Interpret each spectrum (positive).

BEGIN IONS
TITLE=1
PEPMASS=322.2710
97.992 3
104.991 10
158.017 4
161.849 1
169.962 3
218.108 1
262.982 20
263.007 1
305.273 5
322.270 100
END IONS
Composition C18H37NNaO2+; not identified further. Another ion of the same compound would help confirm this. Eluted at 144 s.

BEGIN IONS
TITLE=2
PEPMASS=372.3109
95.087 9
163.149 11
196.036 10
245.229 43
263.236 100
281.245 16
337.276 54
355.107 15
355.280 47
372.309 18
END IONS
Tentatively the lipid MG 18:2 (C21H38O4, [M+NH4]+). A better scan would help confirm this. Eluted at 144 s.

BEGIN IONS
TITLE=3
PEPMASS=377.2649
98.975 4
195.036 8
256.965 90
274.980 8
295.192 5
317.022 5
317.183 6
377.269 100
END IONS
Tentative composition C21H38NaO4+. Another ion of the same compound would help confirm this. Eluted at 144 s.

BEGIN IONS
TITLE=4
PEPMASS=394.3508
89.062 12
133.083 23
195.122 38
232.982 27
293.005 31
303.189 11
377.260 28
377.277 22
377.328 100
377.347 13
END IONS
Fragments: 377.328 C21H45O5+, 195.122 C8H19O5+. Tentative composition C21H48NO5+. Eluted at 144 s.

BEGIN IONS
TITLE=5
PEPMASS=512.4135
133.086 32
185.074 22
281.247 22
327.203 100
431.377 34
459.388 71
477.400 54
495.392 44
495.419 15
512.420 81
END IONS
Main product ions: 495.392 C26H55O8+, 327.203 C14H31O8+, 281.247 C18H33O2+, 133.086 C6H13O3+. Tentative composition C26H58NO8+. Eluted at 145 s.

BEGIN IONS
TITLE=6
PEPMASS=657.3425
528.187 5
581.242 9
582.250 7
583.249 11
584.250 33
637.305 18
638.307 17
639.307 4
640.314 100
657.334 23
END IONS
Tentative formulas, best first: C39H44F3N4O2+ (score 0.11, explains 67%). Eluted at 165 s.

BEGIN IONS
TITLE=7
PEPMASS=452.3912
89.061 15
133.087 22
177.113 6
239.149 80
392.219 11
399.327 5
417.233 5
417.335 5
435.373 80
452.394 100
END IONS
Tentative composition C24H54NO6+. A better scan would help confirm this. Eluted at 169 s.

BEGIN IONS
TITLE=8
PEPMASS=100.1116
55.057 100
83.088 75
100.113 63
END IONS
Composition C6H14N+; not identified further. A better scan would help confirm this. Eluted at 182 s.

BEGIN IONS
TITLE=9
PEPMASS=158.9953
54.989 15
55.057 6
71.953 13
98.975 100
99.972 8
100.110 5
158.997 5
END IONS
Likely inorganic or metal-containing ion. Eluted at 182 s.

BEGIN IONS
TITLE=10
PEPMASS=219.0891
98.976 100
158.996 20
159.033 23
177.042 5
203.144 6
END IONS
Likely metal adduct ion. Eluted at 182 s.

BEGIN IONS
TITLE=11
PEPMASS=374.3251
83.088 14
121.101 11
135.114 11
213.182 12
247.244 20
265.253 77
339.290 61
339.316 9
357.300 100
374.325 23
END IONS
Tentatively the lipid MG 18:1 (C21H40O4, [M+NH4]+). Another ion of the same compound would help confirm this. Eluted at 183 s.

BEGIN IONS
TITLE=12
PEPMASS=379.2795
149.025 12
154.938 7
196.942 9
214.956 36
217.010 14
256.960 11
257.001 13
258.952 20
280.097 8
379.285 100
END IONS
Composition C21H40NaO4+; not identified further. Another ion of the same compound would help confirm this. Eluted at 183 s.

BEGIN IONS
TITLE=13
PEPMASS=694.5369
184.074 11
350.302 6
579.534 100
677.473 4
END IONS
Tentative composition C37H77NO8P+. Eluted at 194 s.

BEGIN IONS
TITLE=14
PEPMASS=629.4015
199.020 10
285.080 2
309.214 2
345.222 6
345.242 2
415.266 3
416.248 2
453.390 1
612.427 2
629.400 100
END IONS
Tentative composition C35H58NaO8+. Eluted at 196 s.

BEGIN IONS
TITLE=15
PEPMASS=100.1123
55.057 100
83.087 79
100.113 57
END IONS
Composition C6H14N+; not identified further. Eluted at 208 s.

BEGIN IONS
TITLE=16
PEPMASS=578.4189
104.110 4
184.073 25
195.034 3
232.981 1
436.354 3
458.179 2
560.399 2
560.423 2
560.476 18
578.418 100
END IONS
Ion C30H61NO7P+, likely [M+H]+ of C30H60NO7P; structure open. Class: Glycerophospholipids. A better scan would help confirm this. Eluted at 210 s.

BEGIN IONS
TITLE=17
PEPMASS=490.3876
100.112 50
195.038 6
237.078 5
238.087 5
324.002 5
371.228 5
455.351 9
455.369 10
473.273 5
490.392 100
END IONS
Ion C30H52NO4+, likely [M+H]+ of C30H51NO4; structure open. Class: Steroids and steroid derivatives. A better scan would help confirm this. Eluted at 213 s.

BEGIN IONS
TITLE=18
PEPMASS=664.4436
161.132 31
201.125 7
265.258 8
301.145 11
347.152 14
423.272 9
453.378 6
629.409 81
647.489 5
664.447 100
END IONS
Tentative composition C37H62NO9+. Eluted at 222 s.

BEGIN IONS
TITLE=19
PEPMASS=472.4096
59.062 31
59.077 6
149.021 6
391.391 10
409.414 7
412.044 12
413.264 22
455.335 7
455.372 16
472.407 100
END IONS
No confident match or formula. Eluted at 241 s.

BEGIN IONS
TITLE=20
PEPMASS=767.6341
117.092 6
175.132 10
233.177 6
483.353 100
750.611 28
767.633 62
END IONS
Mass differences fit NH3 to 750.611. Fragments with one fitting formula: 117.092 C6H13O2+. Eluted at 248 s.

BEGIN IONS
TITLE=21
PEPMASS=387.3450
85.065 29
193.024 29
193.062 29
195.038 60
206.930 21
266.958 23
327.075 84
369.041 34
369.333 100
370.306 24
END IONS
Composition C23H47O4+; not identified further. A better scan would help confirm this. Eluted at 250 s.

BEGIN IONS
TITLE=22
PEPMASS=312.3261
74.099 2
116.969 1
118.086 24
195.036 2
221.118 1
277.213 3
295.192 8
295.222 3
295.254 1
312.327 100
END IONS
Tentative composition C20H42NO+. This spectrum alone may not be enough to confirm it. Eluted at 262 s.

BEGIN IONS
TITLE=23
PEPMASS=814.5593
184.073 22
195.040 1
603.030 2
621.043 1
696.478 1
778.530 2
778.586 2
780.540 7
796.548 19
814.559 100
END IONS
Tentative composition C44H81NO10P+. Class: Glycerophospholipids. Eluted at 275 s.

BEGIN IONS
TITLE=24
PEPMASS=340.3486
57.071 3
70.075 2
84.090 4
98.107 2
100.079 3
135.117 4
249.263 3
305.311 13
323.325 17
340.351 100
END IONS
Mass differences fit H2O + NH3 to 305.311. Fragments with one fitting formula: 135.117 C10H15+. Eluted at 278 s.

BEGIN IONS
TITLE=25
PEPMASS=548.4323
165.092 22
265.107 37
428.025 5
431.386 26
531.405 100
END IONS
Likely vitamin e succinate, Cc1c(C)c2c(c(C)c1OC(=O)CCC(=O)O)CCC(C)(CCCC(C)CCCC(C)CCCC(C)C)O2 or a close isomer (C33H54O5, [M+NH4]+). Class: Prenol lipids. Eluted at 279 s.
Chance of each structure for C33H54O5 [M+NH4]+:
vitamin e succinate, Cc1c(C)c2c(c(C)c1OC(=O)CCC(=O)O)CCC(C)(CCCC(C)CCCC(C)CCCC(C)C)O2 0.90
not listed 0.10

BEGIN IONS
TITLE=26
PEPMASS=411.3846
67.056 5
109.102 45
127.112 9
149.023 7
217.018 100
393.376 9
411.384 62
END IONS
Peaks explained: 393.376 C26H49O2+, 127.112 C8H15O+, 109.102 C8H13+. Tentative composition C26H51O3+. Eluted at 281 s.

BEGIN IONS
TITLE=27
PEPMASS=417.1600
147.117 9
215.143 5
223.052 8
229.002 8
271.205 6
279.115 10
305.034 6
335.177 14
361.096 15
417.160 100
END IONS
Likely CC(C)(C)c1ccc(OP2OCC3(COP(O)OC3)CO2)c(C(C)(C)C)c1 (C19H30O6P2, [M+H]+). Class: Benzene and substituted derivatives. Eluted at 281 s.
Chance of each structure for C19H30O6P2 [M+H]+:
CC(C)(C)c1ccc(OP2OCC3(COP(O)OC3)CO2)c(C(C)(C)C)c1 0.79
not listed 0.21

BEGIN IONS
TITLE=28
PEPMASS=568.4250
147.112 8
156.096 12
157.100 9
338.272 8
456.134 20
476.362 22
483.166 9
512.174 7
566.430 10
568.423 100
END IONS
Fragments with one fitting formula: 147.112 C6H15N2O2+. Eluted at 286 s.

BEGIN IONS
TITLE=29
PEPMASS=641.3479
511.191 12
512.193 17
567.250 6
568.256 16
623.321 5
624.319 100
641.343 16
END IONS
Unassigned. Eluted at 288 s.

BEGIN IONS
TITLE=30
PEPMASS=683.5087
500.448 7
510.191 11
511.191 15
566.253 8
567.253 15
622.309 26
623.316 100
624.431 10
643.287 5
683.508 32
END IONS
Tentative composition C36H73N2NaO6P+. Much of the strong signal is not assigned to this ion. Eluted at 288 s.

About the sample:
Species: Homo sapiens
Study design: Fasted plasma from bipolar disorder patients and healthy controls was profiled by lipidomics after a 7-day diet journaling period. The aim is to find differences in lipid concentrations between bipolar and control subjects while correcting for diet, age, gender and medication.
Clinical group: bipolar disorder (type I)
Material: fasted plasma
Method: positive mode QTOF
Project: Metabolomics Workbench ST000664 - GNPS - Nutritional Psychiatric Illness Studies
